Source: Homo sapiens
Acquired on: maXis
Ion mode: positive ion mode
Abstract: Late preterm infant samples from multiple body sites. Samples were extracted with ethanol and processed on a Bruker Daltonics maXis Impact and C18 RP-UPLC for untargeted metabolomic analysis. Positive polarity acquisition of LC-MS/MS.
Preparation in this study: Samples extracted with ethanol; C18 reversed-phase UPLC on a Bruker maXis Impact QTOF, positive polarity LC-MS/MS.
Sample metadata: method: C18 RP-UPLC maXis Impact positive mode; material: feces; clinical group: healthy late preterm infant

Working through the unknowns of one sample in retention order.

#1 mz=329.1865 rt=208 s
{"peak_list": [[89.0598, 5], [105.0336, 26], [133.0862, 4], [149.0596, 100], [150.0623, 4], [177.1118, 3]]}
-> Tentative formulas, best first: C17H30O4P+ (65% of fragment height).

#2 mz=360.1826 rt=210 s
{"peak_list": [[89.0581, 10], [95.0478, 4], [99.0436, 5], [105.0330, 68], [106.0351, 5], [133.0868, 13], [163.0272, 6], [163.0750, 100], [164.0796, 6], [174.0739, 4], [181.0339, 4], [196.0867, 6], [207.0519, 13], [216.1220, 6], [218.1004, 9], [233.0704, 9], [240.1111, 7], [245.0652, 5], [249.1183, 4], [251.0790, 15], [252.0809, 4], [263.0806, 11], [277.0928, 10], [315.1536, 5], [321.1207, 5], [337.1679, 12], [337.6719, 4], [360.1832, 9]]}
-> Fragments with one fitting formula: 105.0330 C7H5O+, 99.0436 C5H7O2+.

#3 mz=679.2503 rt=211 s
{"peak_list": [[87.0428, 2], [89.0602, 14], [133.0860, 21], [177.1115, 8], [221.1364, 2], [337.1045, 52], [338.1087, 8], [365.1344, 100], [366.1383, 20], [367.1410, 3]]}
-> Best ion formula, uncertain: C38H40NaO10+. Another ion of the same compound would help confirm this.

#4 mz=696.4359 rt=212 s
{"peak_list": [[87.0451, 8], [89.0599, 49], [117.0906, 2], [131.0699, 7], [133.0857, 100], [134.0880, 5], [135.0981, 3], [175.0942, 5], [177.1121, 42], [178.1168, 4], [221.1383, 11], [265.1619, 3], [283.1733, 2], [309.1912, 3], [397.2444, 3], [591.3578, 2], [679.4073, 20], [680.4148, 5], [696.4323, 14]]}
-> Likely HO-PEG15-OH, OCCOCCOCCOCCOCCOCCOCCOCCOCCOCCOCCOCCOCCOCCOCCO (C30H62O16, [M+NH4]+).
Candidates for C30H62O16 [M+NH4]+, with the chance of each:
- HO-PEG15-OH, OCCOCCOCCOCCOCCOCCOCCOCCOCCOCCOCCOCCOCCOCCOCCO, p=0.75
- none of these, p=0.25
Peak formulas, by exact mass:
- m/z 696.4323 C30H66NO16+ precursor
- m/z 221.1383 C10H21O5+
- m/z 177.1121 C8H17O4+
- m/z 133.0857 C6H13O3+
- m/z 131.0699 C6H11O3+
- m/z 89.0599 C4H9O2+

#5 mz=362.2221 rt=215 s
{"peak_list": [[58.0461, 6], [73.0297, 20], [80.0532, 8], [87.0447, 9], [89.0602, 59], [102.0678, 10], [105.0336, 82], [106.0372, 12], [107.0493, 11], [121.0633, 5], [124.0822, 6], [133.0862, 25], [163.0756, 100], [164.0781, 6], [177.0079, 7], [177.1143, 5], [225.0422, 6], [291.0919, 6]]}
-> Fragments with one fitting formula: 133.0862 C6H13O3+, 107.0493 C7H7O+.

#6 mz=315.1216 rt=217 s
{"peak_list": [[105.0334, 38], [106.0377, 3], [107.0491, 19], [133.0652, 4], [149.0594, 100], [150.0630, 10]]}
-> [M+H]+ of C18H18O5; best candidate, uncertain: Diethylene glycol dibenzoate, O=C(OCCOCCOC(=O)c1ccccc1)c1ccccc1.
Candidates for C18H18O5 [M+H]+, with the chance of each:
- Diethylene glycol dibenzoate, O=C(OCCOCCOC(=O)c1ccccc1)c1ccccc1, p=0.56
- none of these, p=0.44
Peak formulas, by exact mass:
- m/z 149.0594 C9H9O2+ (C9H10O3 lost)
- m/z 107.0491 C7H7O+
- m/z 105.0334 C7H5O+

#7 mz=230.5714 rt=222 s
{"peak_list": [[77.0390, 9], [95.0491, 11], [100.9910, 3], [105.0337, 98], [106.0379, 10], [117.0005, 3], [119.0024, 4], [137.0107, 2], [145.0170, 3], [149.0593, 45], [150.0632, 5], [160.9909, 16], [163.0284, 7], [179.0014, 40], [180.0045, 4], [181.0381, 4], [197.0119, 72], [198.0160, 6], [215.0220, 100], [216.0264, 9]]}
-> Unknown.

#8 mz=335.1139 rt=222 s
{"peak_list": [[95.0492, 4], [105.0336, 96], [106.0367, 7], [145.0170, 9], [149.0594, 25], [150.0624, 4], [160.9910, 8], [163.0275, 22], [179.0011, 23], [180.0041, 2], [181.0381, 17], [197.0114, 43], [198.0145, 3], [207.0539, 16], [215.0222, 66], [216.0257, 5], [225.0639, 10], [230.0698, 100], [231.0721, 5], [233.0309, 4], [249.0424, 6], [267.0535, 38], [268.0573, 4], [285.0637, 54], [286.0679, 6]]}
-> Likely metal adduct ion.

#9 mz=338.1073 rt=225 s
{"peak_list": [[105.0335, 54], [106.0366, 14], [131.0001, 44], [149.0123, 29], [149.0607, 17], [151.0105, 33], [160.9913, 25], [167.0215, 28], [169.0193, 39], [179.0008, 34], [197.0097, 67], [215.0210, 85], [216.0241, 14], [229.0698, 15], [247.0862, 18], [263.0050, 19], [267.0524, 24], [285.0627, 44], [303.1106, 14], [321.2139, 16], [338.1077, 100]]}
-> Best ion formula, uncertain: C18H18NaO5+. What was isolated is the M+1 isotope of that ion.

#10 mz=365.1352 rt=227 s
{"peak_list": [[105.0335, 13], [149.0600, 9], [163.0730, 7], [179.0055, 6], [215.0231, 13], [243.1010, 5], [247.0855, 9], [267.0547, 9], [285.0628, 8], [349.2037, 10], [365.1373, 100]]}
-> Ion formula C20H22NaO5+; adduct and structure open. Another ion of the same compound would help confirm this.

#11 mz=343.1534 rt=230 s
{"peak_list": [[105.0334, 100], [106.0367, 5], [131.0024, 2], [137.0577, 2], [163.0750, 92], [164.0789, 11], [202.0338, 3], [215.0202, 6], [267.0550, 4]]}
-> [M+H]+ of C20H22O5; best candidate, uncertain: Di(propylene glycol) dibenzoate, CC(COCC(C)OC(=O)c1ccccc1)OC(=O)c1ccccc1. Likely class: Benzene and substituted derivatives.
Candidates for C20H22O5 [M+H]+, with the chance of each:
- Di(propylene glycol) dibenzoate, CC(COCC(C)OC(=O)c1ccccc1)OC(=O)c1ccccc1, p=0.60
- 2-(2-benzoyloxypropoxy)propyl benzoate, CC(COC(=O)c1ccccc1)OCC(C)OC(=O)c1ccccc1, p=0.11
- 3-(3-benzoyloxypropoxy)propyl benzoate, O=C(OCCCOCCCOC(=O)c1ccccc1)c1ccccc1, p=0.10
- 2-(1-benzoyloxypropan-2-yloxy)propyl benzoate, CC(COC(=O)c1ccccc1)OC(C)COC(=O)c1ccccc1, p=0.09
- none of these, p=0.10
Peak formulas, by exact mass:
- m/z 163.0750 C10H11O2+ (C10H12O3 lost)
- m/z 105.0334 C7H5O+

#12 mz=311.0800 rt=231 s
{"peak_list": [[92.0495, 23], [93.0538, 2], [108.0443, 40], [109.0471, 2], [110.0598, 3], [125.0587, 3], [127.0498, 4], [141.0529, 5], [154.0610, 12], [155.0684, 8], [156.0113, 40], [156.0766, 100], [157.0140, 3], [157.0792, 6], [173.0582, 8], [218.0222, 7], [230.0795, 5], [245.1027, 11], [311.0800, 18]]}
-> Likely Sulfadimethoxine, COc1cc(NS(=O)(=O)c2ccc(N)cc2)nc(OC)n1 (C12H14N4O4S, [M+H]+). Likely class: Benzene and substituted derivatives.
Candidates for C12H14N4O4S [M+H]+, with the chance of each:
- Sulfadimethoxine, COc1cc(NS(=O)(=O)c2ccc(N)cc2)nc(OC)n1, p=0.79
- sulphamoprine, COc1cc(OC)nc(NS(=O)(=O)c2ccc(N)cc2)n1, p=0.09
- Sulfadoxine, COc1ncnc(NS(=O)(=O)c2ccc(N)cc2)c1OC, p=0.05
- none of these, p=0.07
Peak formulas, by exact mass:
- m/z 311.0800 C12H15N4O4S+ precursor
- m/z 245.1027 C12H13N4O2+ (H2O2S lost)
- m/z 218.0222 C6H8N3O4S+ (C6H7N lost)
- m/z 156.0766 C6H10N3O2+ (C6H5NO2S lost)
- m/z 156.0113 C6H6NO2S+ (C6H9N3O2 lost)
- m/z 154.0610 C6H8N3O2+ (C6H7NO2S lost)
- m/z 108.0443 C6H6NO+
- m/z 92.0495 C6H6N+

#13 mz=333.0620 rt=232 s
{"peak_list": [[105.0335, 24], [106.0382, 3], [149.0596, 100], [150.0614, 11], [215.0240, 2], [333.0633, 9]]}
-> Likely Sulfadimethoxine, COc1cc(NS(=O)(=O)c2ccc(N)cc2)nc(OC)n1 (C12H14N4O4S, [M+Na]+). Another ion of the same compound would help confirm this.
Peak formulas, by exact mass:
- m/z 333.0633 C12H14N4NaO4S+ precursor
- m/z 149.0596 C9H9O2+ (C3H5N4NaO2S lost)
- m/z 105.0335 C7H5O+

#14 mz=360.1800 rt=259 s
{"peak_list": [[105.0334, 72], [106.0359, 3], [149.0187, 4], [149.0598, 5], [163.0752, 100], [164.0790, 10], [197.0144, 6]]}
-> [M+NH4]+ of C20H22O5; best candidate, uncertain: Di(propylene glycol) dibenzoate, CC(COCC(C)OC(=O)c1ccccc1)OC(=O)c1ccccc1.
Candidates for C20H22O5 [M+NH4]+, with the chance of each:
- Di(propylene glycol) dibenzoate, CC(COCC(C)OC(=O)c1ccccc1)OC(=O)c1ccccc1, p=0.63
- 2-(2-benzoyloxypropoxy)propyl benzoate, CC(COC(=O)c1ccccc1)OCC(C)OC(=O)c1ccccc1, p=0.14
- 2-(1-benzoyloxypropan-2-yloxy)propyl benzoate, CC(COC(=O)c1ccccc1)OC(C)COC(=O)c1ccccc1, p=0.06
- 3-(3-benzoyloxypropoxy)propyl benzoate, O=C(OCCCOCCCOC(=O)c1ccccc1)c1ccccc1, p=0.04
- none of these, p=0.13
Peak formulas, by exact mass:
- m/z 163.0752 C10H11O2+ (C10H15NO3 lost)
- m/z 149.0598 C9H9O2+
- m/z 105.0334 C7H5O+

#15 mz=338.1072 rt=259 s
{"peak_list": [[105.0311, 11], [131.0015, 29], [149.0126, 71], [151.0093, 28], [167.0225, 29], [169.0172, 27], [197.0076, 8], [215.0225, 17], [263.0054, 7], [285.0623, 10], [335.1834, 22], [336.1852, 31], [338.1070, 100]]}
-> Best ion formula, uncertain: C18H18NaO5+. What was isolated is the M+1 isotope of that ion.

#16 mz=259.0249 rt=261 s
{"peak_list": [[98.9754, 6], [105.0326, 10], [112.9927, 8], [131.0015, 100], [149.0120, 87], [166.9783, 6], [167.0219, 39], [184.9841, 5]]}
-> Likely metal adduct ion.

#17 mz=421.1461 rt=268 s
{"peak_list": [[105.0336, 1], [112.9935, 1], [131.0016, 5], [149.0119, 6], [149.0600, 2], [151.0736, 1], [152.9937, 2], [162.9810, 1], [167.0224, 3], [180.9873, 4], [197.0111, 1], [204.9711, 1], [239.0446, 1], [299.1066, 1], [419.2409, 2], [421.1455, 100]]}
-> Best ion formula, uncertain: C19H26NaO9+. This scan alone may not settle the call.

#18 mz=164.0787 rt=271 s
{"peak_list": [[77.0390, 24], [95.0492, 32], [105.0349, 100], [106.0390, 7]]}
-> Ion formula C10H11O2+; adduct and structure open. What was isolated is the M+1 isotope of that ion.

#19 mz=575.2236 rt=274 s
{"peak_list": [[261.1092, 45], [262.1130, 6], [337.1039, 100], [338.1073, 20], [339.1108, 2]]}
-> Best ion formula, uncertain: C31H36NaO9+.
Peak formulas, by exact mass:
- m/z 337.1039 C18H18NaO5+
- m/z 261.1092 C13H18NaO4+
